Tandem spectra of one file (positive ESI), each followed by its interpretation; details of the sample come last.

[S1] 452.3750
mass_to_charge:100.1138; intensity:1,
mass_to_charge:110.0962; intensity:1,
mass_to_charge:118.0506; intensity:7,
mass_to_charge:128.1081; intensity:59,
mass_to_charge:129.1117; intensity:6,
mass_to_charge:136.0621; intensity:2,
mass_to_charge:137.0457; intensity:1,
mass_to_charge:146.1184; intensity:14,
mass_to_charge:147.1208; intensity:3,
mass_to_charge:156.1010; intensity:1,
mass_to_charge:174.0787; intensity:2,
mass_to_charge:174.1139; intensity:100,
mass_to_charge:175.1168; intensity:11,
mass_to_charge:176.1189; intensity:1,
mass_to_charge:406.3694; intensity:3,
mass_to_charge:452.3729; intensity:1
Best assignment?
Tentative composition C27H50NO4+. Eluted at 9.7 min.
Fragment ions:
  452.3729: C27H50NO4+ precursor
  174.1139: C8H16NO3+
  146.1184: C7H16NO2+
  128.1081: C7H14NO+
  118.0506: C4H8NO3+

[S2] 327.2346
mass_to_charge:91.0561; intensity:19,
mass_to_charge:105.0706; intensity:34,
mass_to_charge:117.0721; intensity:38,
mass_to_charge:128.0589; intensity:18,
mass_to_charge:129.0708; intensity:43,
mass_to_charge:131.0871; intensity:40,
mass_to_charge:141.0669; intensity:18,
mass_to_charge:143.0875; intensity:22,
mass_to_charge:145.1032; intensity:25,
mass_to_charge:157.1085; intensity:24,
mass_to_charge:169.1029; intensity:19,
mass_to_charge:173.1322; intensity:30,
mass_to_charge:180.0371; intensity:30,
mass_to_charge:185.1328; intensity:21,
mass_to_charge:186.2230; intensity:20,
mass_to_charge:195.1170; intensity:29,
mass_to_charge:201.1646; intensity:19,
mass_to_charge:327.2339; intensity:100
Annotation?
Tentative composition C22H31O2+. Eluted at 10.7 min.

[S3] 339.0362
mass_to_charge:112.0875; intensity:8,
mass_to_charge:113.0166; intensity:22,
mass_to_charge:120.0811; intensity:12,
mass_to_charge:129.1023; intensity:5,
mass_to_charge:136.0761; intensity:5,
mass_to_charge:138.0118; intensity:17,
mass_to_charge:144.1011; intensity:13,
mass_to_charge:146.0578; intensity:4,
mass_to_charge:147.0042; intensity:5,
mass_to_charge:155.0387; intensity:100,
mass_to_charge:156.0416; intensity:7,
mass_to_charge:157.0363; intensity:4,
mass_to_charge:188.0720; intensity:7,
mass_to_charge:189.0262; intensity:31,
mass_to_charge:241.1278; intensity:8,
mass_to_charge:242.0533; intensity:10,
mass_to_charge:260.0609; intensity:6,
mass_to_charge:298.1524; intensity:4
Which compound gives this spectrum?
Likely NC(N)=Nc1nc(CSCCC(=O)NS(N)(=O)=O)cs1 (C8H14N6O3S3, [M+H]+). Class: Azoles. Eluted at 1.1 min.
Fragment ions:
  260.0609: C8H14N5OS2+ (*NC(=O)CCSCc1csc(N=C(N)N)n1)
  242.0533: C8H12N5S2+
  189.0262: C5H9N4S2+ (*SCc1csc(N=C(N)N)n1)
  157.0363: C4H5N4O3+
  155.0387: C5H7N4S+ (*Cc1csc(N=C(N)N)n1)
  147.0042: C4H7N2S2+
  138.0118: C5H4N3S+
  129.1023: C6H13N2O+
  113.0166: C4H5N2S+
  112.0875: C5H10N3+
Chance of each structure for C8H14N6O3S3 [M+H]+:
  NC(N)=Nc1nc(CSCCC(=O)NS(N)(=O)=O)cs1 0.80
  none of these 0.20

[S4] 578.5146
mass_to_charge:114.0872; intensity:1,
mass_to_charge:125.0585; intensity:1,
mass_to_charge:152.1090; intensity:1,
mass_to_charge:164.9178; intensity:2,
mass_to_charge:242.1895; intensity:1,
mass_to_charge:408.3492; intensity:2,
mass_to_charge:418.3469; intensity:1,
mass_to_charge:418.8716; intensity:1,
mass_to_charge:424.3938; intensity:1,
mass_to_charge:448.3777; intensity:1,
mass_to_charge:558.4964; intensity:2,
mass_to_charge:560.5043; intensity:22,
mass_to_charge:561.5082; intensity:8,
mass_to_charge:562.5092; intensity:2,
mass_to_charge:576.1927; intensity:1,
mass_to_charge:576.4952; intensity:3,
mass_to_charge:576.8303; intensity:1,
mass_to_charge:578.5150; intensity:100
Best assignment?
Tentative composition C36H68NO4+. Eluted at 14.5 min.
Fragment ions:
  578.5150: C36H68NO4+ precursor
  560.5043: C36H66NO3+
  448.3777: C28H50NO3+
  408.3492: C25H46NO3+
  242.1895: C17H24N+
  125.0585: C7H9O2+

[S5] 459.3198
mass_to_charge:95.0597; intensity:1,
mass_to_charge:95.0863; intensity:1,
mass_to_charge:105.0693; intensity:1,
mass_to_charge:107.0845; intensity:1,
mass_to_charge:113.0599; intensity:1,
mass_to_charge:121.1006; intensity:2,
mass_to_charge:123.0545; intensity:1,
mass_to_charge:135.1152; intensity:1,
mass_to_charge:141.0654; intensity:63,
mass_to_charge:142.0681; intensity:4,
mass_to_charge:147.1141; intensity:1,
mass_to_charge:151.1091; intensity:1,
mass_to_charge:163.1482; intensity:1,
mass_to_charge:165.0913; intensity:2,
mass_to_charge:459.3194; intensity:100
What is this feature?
Tentative composition C27H43N2O4+. A better scan would help confirm this. Eluted at 8.8 min.
Fragment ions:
  459.3194: C27H43N2O4+ precursor
  141.0654: C6H9N2O2+

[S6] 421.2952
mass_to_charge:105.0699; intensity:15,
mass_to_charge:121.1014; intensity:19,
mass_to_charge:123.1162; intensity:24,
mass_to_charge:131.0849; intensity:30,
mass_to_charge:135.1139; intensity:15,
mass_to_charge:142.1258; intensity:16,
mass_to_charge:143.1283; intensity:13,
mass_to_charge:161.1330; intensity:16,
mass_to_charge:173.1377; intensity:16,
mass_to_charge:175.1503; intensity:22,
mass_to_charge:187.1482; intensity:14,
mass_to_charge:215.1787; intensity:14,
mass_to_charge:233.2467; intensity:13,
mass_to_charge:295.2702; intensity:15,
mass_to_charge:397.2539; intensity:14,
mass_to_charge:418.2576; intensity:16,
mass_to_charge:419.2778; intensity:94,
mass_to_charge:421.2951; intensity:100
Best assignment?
Tentative composition C25H41O5+. Eluted at 10.1 min.

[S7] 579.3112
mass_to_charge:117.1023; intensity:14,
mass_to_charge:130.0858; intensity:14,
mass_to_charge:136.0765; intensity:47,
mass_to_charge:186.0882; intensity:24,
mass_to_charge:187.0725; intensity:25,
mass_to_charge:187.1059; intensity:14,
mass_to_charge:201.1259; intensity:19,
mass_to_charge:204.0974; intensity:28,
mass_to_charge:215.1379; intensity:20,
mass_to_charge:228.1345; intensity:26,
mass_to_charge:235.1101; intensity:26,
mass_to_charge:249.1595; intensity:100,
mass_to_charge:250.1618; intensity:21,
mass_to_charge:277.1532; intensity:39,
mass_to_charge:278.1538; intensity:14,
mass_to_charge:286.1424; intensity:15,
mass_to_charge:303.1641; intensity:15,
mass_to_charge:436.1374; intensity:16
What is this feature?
Tentatively 2-[[(2S)-2-amino-3-phenylpropanoyl]amino]hexanoic acid, CCCCC(NC(=O)C(N)Cc1ccccc1)C(=O)O or a related isomer (C15H22N2O3, [2M+Na]+). Class: Carboxylic acids and derivatives. This ion alone may not settle the call. Eluted at 3.0 min.
Fragment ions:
  136.0765: C8H10NO+
  130.0858: C6H12NO2+
  117.1023: C5H13N2O+

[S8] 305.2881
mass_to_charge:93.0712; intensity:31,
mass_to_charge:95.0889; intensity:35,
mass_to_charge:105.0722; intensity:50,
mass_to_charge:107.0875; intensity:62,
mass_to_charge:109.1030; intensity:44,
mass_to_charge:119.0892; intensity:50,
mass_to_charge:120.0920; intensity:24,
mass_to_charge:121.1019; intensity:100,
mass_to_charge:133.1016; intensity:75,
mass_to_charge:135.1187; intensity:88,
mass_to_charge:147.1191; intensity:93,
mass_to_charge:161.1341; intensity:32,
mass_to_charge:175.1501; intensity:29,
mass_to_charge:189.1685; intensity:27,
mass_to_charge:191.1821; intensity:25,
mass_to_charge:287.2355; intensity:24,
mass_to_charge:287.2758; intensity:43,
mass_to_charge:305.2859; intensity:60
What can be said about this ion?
Tentatively the lipid FA 21:2 (C21H38O2, [M+H-H2O]+). Much of the strong signal is not assigned to this ion. Eluted at 10.5 min.

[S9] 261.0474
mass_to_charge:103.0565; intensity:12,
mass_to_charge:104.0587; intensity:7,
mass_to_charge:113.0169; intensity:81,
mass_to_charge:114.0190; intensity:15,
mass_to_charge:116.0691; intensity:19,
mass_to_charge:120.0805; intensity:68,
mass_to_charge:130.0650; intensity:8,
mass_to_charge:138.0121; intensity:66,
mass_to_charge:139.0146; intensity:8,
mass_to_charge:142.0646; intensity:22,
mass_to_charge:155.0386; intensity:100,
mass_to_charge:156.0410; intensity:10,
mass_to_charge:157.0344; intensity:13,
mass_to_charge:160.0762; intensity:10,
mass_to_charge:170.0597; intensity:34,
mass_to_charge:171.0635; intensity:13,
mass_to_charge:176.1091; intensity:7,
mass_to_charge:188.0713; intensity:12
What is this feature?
Tentative composition C8H13N4O2S2+. Eluted at 2.3 min.
Fragment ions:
  155.0386: C5H7N4S+
  138.0121: C5H4N3S+
  113.0169: C4H5N2S+
  103.0565: C5H11S+

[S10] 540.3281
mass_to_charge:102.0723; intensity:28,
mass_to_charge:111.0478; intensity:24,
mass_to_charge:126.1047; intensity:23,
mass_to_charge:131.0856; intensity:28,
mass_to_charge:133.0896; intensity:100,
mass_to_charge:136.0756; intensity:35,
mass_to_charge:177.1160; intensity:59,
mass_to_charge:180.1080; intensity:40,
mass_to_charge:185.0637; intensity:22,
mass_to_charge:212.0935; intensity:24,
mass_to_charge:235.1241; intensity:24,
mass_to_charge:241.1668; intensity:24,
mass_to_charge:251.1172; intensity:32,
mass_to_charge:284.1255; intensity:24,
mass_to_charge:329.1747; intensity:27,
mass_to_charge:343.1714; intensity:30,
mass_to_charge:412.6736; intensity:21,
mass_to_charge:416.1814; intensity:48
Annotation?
Tentative composition C30H47NNaO6+. This ion alone may not settle the call. Eluted at 5.3 min.
Fragment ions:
  212.0935: C10H14NO4+
  136.0756: C8H10NO+
  131.0856: C10H11+

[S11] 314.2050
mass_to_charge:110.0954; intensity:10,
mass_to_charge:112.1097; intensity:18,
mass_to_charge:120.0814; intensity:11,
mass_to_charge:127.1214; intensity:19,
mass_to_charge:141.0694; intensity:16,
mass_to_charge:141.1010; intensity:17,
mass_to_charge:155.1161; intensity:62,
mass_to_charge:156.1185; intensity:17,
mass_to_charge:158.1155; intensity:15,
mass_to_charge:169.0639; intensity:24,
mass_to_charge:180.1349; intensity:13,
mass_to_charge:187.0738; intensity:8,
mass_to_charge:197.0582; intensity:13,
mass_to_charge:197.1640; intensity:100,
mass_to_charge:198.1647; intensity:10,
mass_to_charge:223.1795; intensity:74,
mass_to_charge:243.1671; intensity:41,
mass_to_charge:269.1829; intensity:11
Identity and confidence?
Tentative composition C15H28N3O4+. A better scan would help confirm this. Eluted at 4.7 min.
Fragment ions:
  269.1829: C14H25N2O3+
  223.1795: C13H23N2O+
  197.1640: C11H21N2O+
  180.1349: C6H18N3O3+
  169.0639: C12H9O+
  155.1161: C8H15N2O+
  141.1010: C7H13N2O+
  141.0694: C11H9+
  127.1214: C7H15N2+
  120.0814: C8H10N+
  110.0954: C7H12N+

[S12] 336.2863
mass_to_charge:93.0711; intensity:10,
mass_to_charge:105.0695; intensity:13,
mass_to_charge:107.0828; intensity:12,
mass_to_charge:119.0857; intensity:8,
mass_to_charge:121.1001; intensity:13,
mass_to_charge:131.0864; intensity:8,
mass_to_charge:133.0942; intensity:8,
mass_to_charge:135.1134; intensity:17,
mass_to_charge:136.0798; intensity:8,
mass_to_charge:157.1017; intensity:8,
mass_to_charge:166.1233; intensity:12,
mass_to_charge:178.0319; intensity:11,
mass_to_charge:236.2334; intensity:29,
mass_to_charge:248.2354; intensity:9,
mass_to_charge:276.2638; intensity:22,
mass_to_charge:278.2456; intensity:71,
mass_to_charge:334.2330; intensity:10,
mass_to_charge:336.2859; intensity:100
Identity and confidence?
Tentative composition C21H38NO2+. A better scan would help confirm this. Eluted at 7.9 min.
Fragment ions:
  336.2859: C21H38NO2+ precursor
  278.2456: C18H32NO+
  248.2354: C17H30N+
  166.1233: C10H16NO+
  157.1017: C12H13+
  131.0864: C10H11+
  121.1001: C9H13+
  119.0857: C9H11+
  105.0695: C8H9+
  93.0711: C7H9+

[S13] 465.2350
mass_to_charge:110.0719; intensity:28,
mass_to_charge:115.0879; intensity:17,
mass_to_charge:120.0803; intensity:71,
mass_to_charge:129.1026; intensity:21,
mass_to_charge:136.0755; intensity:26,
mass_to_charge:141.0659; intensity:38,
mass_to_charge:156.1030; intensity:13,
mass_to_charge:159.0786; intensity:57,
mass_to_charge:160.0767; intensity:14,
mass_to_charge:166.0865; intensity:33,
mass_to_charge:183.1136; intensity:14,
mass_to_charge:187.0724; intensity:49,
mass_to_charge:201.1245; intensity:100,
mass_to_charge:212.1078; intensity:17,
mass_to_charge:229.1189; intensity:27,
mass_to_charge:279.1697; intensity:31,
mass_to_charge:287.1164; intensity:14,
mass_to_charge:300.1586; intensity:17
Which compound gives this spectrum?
Tentative composition C22H33N4O7+. Eluted at 4.1 min.
Fragment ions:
  279.1697: C15H23N2O3+
  229.1189: C10H17N2O4+
  212.1078: C14H14NO+
  201.1245: C9H17N2O3+
  187.0724: C7H11N2O4+
  183.1136: C9H15N2O2+
  166.0865: C9H12NO2+
  160.0767: C10H10NO+
  156.1030: C8H14NO2+
  141.0659: C6H9N2O2+
  136.0755: C8H10NO+
  129.1026: C6H13N2O+
  120.0803: C8H10N+
  115.0879: C5H11N2O+
  110.0719: C5H8N3+

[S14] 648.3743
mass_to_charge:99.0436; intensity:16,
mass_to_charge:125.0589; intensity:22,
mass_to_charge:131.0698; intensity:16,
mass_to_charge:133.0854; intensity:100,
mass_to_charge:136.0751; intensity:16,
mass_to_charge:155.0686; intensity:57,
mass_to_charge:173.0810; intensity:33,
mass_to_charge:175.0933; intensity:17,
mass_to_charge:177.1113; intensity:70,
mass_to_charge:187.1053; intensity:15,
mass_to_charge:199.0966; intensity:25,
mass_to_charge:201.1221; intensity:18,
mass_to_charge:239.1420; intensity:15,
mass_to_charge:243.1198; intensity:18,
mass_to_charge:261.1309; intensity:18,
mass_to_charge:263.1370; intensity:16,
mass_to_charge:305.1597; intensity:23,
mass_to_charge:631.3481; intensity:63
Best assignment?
C28H58NO15+; most likely C28H54O15 as [M+NH4]+. No structure assigned. A better scan would help confirm this. Eluted at 4.0 min.
Fragment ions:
  631.3481: C28H55O15+
  305.1597: C14H25O7+
  261.1309: C12H21O6+
  243.1198: C12H19O5+
  239.1420: C17H19O+
  199.0966: C10H15O4+
  177.1113: C8H17O4+
  173.0810: C8H13O4+
  155.0686: C8H11O3+
  133.0854: C6H13O3+
  131.0698: C6H11O3+
  125.0589: C7H9O2+
  99.0436: C5H7O2+
Chance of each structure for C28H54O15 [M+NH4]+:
  OCCOCCOCCOCCOCCOCCOC1COC2C(OCCOCCOCCOCCOCCO)COC12 (in silico) 0.07
  O=C(O)CCCCC(=O)OCCOCCOCCOCCOCCOCCOCCOCCOCCOCCOCCO 0.04
  none of these 0.89

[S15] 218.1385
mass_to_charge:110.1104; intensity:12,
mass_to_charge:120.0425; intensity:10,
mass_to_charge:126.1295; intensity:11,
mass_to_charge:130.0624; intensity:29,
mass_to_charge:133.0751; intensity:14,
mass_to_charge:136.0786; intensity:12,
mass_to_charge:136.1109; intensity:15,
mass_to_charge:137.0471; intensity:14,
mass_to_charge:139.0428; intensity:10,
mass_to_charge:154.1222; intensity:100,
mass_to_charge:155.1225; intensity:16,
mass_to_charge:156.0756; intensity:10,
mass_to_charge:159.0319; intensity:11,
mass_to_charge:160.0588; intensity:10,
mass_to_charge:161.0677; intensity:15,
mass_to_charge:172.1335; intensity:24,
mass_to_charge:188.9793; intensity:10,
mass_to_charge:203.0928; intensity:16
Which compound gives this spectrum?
Tentative composition C10H20NO4+. Eluted at 1.3 min.
Fragment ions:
  172.1335: C9H18NO2+
  160.0588: C6H10NO4+
  154.1222: C9H16NO+
  136.1109: C9H14N+
  126.1295: C8H16N+

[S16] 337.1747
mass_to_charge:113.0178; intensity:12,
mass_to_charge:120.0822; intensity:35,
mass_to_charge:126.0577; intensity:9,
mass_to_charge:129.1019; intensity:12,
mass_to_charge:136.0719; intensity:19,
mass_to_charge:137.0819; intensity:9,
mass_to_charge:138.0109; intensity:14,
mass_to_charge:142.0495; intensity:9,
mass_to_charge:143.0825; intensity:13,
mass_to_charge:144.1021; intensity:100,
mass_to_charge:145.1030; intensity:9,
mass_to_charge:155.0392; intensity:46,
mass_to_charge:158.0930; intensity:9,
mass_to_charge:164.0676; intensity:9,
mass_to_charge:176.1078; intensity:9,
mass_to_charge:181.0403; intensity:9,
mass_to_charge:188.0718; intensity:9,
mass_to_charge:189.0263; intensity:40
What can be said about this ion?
Tentative composition C17H25N2O5+. This spectrum alone may not be enough to confirm it. Eluted at 1.3 min.
Fragment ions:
  188.0718: C11H10NO2+
  176.1078: C11H14NO+
  144.1021: C7H14NO2+
  143.0825: C6H11N2O2+
  142.0495: C6H8NO3+
  137.0819: C5H13O4+
  129.1019: C6H13N2O+
  120.0822: C8H10N+

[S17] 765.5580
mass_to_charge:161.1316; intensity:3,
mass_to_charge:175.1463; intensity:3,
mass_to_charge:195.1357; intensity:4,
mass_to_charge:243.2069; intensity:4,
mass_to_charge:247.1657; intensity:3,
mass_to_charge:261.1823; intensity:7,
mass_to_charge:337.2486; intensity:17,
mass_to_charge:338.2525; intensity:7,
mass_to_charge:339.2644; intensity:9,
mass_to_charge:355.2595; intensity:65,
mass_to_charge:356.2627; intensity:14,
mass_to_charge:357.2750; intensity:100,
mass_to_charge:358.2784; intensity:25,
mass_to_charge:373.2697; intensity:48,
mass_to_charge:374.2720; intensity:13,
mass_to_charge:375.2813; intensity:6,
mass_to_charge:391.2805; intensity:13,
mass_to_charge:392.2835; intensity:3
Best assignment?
Tentative composition C48H77O7+. Eluted at 7.7 min.
Fragment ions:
  391.2805: C24H39O4+
  373.2697: C24H37O3+
  357.2750: C24H37O2+
  355.2595: C24H35O2+
  339.2644: C24H35O+
  337.2486: C24H33O+
  261.1823: C17H25O2+

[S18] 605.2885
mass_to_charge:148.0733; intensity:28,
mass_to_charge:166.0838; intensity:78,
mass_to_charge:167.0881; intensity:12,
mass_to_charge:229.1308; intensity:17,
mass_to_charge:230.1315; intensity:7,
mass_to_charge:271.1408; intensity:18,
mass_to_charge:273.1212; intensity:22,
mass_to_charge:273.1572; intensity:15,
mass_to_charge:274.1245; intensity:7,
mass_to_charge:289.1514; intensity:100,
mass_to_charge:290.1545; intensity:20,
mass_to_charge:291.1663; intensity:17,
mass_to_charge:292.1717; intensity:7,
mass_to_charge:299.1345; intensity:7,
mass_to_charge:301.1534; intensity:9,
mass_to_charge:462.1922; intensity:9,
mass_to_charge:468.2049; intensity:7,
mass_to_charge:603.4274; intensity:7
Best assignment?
C33H41N4O7+; most likely C33H40N4O7 as [M+H]+. No structure assigned. Class: Tetrapyrroles and derivatives. Eluted at 6.8 min.
Fragment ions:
  468.2049: C26H30NO7+
  462.1922: C27H28NO6+
  299.1345: C12H19N4O5+
  291.1663: C11H23N4O5+
  271.1408: C11H19N4O4+

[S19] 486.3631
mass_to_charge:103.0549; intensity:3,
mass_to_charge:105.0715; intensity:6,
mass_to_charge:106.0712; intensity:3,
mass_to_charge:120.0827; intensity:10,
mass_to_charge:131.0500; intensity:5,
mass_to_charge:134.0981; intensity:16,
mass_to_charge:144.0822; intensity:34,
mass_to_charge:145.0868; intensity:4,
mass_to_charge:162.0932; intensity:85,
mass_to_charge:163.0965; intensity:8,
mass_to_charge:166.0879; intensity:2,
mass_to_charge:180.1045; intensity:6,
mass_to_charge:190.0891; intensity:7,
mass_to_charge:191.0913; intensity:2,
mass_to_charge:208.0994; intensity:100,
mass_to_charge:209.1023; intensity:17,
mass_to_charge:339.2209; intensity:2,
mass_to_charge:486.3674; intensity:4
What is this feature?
Tentative composition C30H48NO4+. Eluted at 10.3 min.
Fragment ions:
  162.0932: C10H12NO+
  144.0822: C10H10N+
  134.0981: C9H12N+
  131.0500: C9H7O+
  105.0715: C8H9+

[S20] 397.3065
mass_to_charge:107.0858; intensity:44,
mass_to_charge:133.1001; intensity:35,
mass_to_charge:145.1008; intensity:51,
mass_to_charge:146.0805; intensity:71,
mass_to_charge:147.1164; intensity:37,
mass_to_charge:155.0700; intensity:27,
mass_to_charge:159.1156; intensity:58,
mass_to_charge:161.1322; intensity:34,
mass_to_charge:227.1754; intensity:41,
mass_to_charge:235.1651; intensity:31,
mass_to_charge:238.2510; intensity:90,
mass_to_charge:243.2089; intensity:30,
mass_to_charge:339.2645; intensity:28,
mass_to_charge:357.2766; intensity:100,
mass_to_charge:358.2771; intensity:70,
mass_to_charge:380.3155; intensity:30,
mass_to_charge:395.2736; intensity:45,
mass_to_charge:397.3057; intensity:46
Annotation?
Ion formula C27H41O2+; adduct and structure open. A better scan would help confirm this. Eluted at 8.5 min.
Fragment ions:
  397.3057: C27H41O2+ precursor
  357.2766: C24H37O2+
  339.2645: C24H35O+
  243.2089: C18H27+
  161.1322: C12H17+
  159.1156: C12H15+
  147.1164: C11H15+
  145.1008: C11H13+
  133.1001: C10H13+
  107.0858: C8H11+

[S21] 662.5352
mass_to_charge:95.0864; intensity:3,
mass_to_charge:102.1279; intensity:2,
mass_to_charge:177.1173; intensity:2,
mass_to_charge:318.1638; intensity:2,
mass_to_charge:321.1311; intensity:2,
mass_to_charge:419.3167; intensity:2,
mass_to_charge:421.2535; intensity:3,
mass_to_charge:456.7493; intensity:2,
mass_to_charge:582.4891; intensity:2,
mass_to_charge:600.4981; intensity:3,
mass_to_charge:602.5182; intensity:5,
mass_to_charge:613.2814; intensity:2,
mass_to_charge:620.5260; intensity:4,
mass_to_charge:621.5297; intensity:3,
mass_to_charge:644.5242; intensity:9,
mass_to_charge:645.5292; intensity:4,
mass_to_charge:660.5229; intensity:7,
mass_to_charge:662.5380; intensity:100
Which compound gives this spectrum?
Tentative composition C40H72NO6+. Eluted at 14.4 min.
Fragment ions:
  662.5380: C40H72NO6+ precursor
  644.5242: C40H70NO5+
  620.5260: C38H70NO5+
  602.5182: C38H68NO4+
  600.4981: C38H66NO4+
  582.4891: C38H64NO3+
  421.2535: C24H37O6+
  419.3167: C26H43O4+
  102.1279: C6H16N+
  95.0864: C7H11+

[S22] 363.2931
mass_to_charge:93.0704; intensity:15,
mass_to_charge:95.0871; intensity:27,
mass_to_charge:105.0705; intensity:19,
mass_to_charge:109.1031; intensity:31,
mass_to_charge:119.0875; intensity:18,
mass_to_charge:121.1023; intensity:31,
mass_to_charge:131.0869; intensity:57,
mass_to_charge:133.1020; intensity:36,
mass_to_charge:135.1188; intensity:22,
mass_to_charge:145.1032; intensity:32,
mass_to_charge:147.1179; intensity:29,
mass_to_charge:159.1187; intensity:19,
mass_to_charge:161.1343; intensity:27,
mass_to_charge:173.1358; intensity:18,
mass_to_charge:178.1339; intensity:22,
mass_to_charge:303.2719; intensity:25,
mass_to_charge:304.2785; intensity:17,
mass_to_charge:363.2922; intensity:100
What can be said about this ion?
Tentative composition C23H39O3+. Eluted at 10.5 min.
Fragment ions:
  363.2922: C23H39O3+ precursor
  161.1343: C12H17+
  147.1179: C11H15+
  133.1020: C10H13+
  131.0869: C10H11+
  121.1023: C9H13+
  105.0705: C8H9+
  95.0871: C7H11+
  93.0704: C7H9+

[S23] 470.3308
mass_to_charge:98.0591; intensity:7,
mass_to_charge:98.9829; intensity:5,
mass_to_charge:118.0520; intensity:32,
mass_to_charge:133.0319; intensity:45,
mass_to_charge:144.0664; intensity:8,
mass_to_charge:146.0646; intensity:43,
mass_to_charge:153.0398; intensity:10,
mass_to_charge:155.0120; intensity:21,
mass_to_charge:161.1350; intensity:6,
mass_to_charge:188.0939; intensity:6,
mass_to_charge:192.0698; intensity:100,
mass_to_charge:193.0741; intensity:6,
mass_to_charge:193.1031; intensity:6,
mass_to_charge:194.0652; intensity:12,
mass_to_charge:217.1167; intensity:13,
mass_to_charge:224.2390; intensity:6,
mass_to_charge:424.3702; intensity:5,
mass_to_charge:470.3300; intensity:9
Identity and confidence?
Tentative composition C26H48NO4S+. Eluted at 9.8 min.
Fragment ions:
  470.3300: C26H48NO4S+ precursor
  224.2390: C15H30N+
  194.0652: C10H12NOS+
  192.0698: C7H14NO3S+
  188.0939: C8H14NO4+
  161.1350: C9H21S+
  146.0646: C6H12NOS+
  144.0664: C6H10NO3+
  133.0319: C5H9O2S+
  98.0591: C5H8NO+

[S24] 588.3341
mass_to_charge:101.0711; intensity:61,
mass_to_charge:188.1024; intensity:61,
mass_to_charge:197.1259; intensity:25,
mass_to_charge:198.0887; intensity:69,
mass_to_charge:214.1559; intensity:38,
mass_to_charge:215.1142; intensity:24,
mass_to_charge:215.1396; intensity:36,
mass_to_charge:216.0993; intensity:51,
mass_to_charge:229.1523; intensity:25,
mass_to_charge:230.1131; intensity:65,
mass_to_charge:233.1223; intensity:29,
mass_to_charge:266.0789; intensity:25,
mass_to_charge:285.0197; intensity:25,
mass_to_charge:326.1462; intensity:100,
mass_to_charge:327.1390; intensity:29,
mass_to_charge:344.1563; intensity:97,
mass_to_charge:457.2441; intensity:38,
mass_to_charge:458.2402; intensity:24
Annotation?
C25H46N7O9+; most likely C25H45N7O9 as [M+H]+. No structure assigned. Eluted at 3.6 min.
Fragment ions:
  233.1223: C8H17N4O4+
  229.1523: C11H21N2O3+
  215.1396: C10H19N2O3+
  215.1142: C8H15N4O3+
  214.1559: C10H20N3O2+
  197.1259: C5H17N4O4+
  188.1024: C7H14N3O3+
  101.0711: C4H9N2O+

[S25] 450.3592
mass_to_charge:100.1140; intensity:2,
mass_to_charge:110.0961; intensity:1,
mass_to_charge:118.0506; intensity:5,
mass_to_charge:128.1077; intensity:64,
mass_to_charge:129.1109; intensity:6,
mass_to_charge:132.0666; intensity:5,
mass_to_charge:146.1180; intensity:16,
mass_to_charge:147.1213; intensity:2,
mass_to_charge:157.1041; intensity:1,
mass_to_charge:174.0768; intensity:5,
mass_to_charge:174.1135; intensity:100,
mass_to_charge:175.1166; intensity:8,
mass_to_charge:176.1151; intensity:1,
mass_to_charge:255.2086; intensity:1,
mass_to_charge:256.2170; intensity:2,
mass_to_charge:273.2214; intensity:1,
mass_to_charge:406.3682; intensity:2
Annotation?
Tentative composition C27H48NO4+. Eluted at 9.7 min.
Fragment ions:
  174.1135: C8H16NO3+
  174.0768: C7H12NO4+
  146.1180: C7H16NO2+
  132.0666: C5H10NO3+
  128.1077: C7H14NO+
  118.0506: C4H8NO3+

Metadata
The study covers: Homo sapiens, Rattus norvegicus
Mass spectrometer: maXis
Preparation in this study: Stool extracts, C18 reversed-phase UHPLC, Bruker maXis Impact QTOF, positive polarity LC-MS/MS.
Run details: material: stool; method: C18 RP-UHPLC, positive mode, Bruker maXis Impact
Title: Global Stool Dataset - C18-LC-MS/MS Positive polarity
Keywords: Stool
Repository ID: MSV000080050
